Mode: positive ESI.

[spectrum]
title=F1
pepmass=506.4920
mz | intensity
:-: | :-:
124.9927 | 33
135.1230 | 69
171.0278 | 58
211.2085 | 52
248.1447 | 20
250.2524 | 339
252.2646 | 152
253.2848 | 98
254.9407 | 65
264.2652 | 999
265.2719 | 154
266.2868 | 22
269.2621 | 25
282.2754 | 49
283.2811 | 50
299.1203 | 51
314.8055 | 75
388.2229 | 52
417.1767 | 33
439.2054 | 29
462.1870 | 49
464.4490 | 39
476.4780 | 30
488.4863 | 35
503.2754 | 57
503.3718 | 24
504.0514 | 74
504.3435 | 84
Tentative composition C33H64NO2+. Some main peaks are unassigned, so the spectrum may be mixed. Retention 9.6 min.

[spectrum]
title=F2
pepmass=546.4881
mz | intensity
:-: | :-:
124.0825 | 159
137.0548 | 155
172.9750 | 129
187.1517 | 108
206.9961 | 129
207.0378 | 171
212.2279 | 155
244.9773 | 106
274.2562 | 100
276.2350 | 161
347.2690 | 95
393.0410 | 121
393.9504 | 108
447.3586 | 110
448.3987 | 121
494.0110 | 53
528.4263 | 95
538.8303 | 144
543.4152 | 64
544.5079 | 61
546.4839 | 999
Ion formula C33H65NNaO3+; adduct and structure open. Another ion of the same compound would help confirm this. Some main peaks are unassigned, so the spectrum may be mixed. Retention 9.6 min.

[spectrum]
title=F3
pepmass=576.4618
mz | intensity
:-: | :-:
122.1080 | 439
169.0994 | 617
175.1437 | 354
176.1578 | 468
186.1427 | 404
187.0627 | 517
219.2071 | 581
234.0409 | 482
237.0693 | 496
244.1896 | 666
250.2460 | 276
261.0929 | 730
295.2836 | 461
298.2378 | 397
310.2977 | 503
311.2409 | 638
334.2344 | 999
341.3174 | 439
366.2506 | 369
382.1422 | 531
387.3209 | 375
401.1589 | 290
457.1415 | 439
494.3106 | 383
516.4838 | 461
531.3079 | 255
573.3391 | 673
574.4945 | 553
Tentative composition C33H63NNaO5+. Another ion of the same compound would help confirm this. Retention 9.6 min.

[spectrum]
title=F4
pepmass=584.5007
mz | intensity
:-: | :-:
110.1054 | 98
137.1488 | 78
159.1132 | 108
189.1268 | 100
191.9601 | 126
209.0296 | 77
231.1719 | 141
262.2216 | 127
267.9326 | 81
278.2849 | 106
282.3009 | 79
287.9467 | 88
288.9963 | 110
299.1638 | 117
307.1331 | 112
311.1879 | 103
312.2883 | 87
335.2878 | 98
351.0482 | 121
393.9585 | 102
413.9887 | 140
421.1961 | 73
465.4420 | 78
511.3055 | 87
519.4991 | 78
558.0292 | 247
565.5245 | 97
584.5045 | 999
Ion formula C36H67NNaO3+; adduct and structure open. Another ion of the same compound would help confirm this. Retention 9.7 min.

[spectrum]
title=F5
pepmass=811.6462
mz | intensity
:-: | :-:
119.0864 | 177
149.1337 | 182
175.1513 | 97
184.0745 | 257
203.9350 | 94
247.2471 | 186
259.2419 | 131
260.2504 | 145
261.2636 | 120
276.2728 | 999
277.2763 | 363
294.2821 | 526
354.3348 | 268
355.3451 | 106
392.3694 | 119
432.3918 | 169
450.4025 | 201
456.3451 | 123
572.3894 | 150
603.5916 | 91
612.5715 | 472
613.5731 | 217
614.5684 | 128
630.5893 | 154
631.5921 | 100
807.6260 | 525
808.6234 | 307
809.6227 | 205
Tentative composition C47H88NO9+. What was isolated is the M+1 isotope of that ion. Retention 9.9 min.

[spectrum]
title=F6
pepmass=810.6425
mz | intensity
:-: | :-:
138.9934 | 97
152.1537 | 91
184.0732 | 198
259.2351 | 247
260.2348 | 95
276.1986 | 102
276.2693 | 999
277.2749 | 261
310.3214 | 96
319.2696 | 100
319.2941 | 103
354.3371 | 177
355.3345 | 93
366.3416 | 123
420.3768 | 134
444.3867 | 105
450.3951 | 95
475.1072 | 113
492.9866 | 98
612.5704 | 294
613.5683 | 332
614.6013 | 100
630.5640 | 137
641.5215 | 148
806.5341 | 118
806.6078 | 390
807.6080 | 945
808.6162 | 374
Tentative composition C47H88NO9+. A better scan would help confirm this. Retention 9.9 min.

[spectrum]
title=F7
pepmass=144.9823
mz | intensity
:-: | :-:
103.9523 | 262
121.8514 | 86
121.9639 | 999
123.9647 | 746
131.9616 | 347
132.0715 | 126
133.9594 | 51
Likely inorganic or metal-containing ion. (p = 0.80). Retention 12.2 min.

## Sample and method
Source: Oculina patagonica
Acquired on: maXis
Method: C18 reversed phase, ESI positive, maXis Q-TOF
Material: coral tissue
Setting: 20 °C
Treatment: infected with both Vibrio species
Project: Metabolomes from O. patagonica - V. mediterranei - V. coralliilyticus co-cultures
